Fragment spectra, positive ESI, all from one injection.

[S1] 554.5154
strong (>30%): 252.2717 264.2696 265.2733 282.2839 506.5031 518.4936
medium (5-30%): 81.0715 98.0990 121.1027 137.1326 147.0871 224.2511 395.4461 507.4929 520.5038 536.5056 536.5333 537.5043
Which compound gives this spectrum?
C34H68NO4+; most likely C34H67NO4 as [M+H]+. No structure assigned. RT 9.5 min.

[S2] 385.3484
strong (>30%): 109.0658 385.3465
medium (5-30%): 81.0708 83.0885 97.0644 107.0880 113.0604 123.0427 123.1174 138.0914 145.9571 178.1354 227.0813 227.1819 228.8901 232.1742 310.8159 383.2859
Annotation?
Best ion formula, uncertain: C27H45O+. RT 9.3 min.

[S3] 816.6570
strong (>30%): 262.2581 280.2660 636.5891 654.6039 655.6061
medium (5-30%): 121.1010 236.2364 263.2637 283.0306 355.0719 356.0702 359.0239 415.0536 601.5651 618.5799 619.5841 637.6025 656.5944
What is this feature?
A weak lead: HexCer 40:1;O4, C46H89NO10, [M+H]+. Confidence 0.52. RT 9.8 min.
Fragment ions: 121.1010 C9H13+ | 280.2660 C18H34NO+ | 618.5799 C44H74O+• | 619.5841 C44H75O+ (loss of C2H15NO9) | 636.5891 C44H76O2+• | 654.6039 C40H80NO5+ (loss of C6H10O5)

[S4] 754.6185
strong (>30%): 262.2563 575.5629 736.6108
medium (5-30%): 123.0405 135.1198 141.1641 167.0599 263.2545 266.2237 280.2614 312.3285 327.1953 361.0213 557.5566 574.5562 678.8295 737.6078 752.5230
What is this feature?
Best ion formula, uncertain: C44H84NO8+. Much of the strong signal is not assigned to this ion. RT 9.8 min.

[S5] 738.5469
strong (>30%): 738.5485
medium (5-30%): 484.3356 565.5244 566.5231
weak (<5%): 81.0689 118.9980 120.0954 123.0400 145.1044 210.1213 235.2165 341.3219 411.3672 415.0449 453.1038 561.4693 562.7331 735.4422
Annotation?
Best ion formula, uncertain: C40H77NNaO9+. Another ion of the same compound would help confirm this. RT 8.7 min.

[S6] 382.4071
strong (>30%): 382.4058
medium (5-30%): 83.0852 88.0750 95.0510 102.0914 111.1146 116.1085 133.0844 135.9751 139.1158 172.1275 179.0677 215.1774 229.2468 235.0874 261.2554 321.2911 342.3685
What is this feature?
Small ions: 116.1085 C6H14NO+, 83.0852 C6H11+. RT 9.8 min.

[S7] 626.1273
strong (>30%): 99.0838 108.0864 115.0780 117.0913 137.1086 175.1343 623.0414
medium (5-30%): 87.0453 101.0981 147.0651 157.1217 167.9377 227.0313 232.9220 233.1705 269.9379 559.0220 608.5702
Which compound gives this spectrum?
Small ions: 137.1086 C8H13N2+, 87.0453 C4H7O2+. RT 10.0 min.

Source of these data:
Source: Homo sapiens
Instrument: maXis
Preparation in this study: Stool extracted with 90% ethanol, diluted 2x, injected in 50% methanol; C18 reversed-phase UHPLC, Bruker maXis Impact QTOF, positive mode LC-MS/MS.
Material: stool
Cesarean delivery: No
Treatment: antibiotic use: <1 week
Extract: 90% ethanol
Clinical group: rotavirus vaccine responder
Title: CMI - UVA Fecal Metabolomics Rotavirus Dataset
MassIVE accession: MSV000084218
